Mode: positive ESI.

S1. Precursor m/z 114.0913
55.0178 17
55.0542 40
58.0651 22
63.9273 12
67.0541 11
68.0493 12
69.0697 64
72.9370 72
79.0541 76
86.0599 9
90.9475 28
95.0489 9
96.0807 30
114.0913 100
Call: Likely formula C6H11NO ([M+H]+, ion C6H12NO+). (p = 0.79). Retention 11.3 min.
Annotated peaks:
  55.0178 = C3H3O+ loss of C3H9N
  55.0542 = C4H7+ loss of C2H5NO
  58.0651 = C3H8N+ loss of C3H4O
  67.0541 = C5H7+ loss of CH5NO
  68.0493 = C4H6N+ loss of C2H6O
  69.0697 = C5H9+ loss of CH3NO
  79.0541 = C6H7+ loss of H2O + NH3
  86.0599 = C4H8NO+ loss of C2H4
  96.0807 = C6H10N+ loss of H2O
  114.0913 = precursor
Chance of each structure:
  Caprolactam, OC1=NCCCCC1 as [M+H]+, p=12%
  Aminocaproic acid, NCCCCCC(=O)O as [M+H-H2O]+, p=4%
  Leucine, CC(C)CC(N)C(=O)O as [M+H-H2O]+, p=4%
  3-iminohexan-2-one, CCCC(=N)C(C)=O as [M+H]+, p=3%
  something else, p=77%

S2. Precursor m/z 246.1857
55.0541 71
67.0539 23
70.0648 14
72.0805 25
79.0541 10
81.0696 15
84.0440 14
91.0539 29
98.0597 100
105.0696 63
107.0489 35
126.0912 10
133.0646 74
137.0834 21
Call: Tentatively the lipid FA 12:4 amide of pyrrolidine (C16H23NO, [M+H]+). (p = 0.76). Retention 11.3 min.
Annotated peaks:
  55.0541 = C4H7+
  67.0539 = C5H7+
  70.0648 = C4H8N+
  72.0805 = C4H10N+
  79.0541 = C6H7+
  81.0696 = C6H9+
  84.0440 = C4H6NO+
  91.0539 = C7H7+
  98.0597 = C5H8NO+
  105.0696 = C8H9+
  107.0489 = C7H7O+
  126.0912 = C7H12NO+
  133.0646 = C9H9O+
  137.0834 = C8H11NO+•

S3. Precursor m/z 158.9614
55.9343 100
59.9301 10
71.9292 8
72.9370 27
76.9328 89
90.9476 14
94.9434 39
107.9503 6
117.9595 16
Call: Reads as inorganic or metal-containing ion. (p = 0.80). Retention 11.3 min.

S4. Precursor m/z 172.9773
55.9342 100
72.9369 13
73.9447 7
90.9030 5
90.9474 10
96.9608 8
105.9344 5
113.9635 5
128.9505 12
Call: Reads as inorganic or metal-containing ion. (p = 0.80). Retention 11.3 min.

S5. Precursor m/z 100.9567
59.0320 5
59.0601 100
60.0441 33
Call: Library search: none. No formula scored well. Retention 11.3 min.

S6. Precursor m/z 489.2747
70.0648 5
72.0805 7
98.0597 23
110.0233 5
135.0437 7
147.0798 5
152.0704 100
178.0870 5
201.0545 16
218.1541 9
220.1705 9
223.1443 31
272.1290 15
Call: Ion formula probably C30H37N2O4+. This scan alone may not settle the call. (p = 0.83). Retention 11.3 min.
Annotated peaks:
  70.0648 = C4H8N+
  72.0805 = C4H10N+
  98.0597 = C5H8NO+
  110.0233 = C5H4NO2+
  135.0437 = C8H7O2+
  147.0798 = C10H11O+
  152.0704 = C8H10NO2+
  201.0545 = C12H9O3+
  218.1541 = C14H20NO+
  223.1443 = C12H19N2O2+

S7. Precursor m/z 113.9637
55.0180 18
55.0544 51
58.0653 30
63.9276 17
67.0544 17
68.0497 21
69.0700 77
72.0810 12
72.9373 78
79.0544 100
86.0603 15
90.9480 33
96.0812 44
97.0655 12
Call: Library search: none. No formula scored well. Retention 11.3 min.

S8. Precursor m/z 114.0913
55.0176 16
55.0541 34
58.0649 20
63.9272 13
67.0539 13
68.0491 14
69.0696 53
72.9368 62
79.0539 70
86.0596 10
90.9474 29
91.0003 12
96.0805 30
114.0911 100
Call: Likely formula C6H11NO ([M+H]+, ion C6H12NO+). (p = 0.79). Retention 11.3 min.
Annotated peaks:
  55.0176 = C3H3O+ loss of C3H9N
  55.0541 = C4H7+ loss of C2H5NO
  58.0649 = C3H8N+ loss of C3H4O
  67.0539 = C5H7+ loss of CH5NO
  68.0491 = C4H6N+ loss of C2H6O
  69.0696 = C5H9+ loss of CH3NO
  79.0539 = C6H7+ loss of H2O + NH3
  86.0596 = C4H8NO+ loss of C2H4
  96.0805 = C6H10N+ loss of H2O
  114.0911 = precursor
Chance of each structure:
  Caprolactam, OC1=NCCCCC1 as [M+H]+, p=12%
  Aminocaproic acid, NCCCCCC(=O)O as [M+H-H2O]+, p=4%
  Leucine, CC(C)CC(N)C(=O)O as [M+H-H2O]+, p=4%
  3-iminohexan-2-one, CCCC(=N)C(C)=O as [M+H]+, p=3%
  something else, p=77%

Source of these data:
Organism or sample type: Piper
MS platform: Orbitrap ID-X
Preparation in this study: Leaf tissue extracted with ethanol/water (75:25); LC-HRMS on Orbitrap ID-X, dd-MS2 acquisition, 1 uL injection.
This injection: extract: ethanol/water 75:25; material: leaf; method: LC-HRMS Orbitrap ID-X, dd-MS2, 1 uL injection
Study: Piper Plants LC-HRMS Screening
MassIVE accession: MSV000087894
